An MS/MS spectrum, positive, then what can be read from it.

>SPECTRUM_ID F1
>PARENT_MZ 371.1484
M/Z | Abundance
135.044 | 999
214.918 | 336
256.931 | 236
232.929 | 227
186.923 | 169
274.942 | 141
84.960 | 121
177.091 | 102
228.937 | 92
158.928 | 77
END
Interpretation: Tentative composition C21H23O6+. Much of the strong signal is not assigned to this ion. Eluted at 0.7 min.

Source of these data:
Source: Piper
Acquired on: Orbitrap ID-X
Preparation in this study: Leaf tissue extracted with ethanol/water (75:25); LC-HRMS on Orbitrap ID-X, dd-MS2 acquisition, 1 uL injection.
Sample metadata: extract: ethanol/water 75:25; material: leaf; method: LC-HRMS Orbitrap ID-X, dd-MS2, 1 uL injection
Project: Piper Plants LC-HRMS Screening
Tags: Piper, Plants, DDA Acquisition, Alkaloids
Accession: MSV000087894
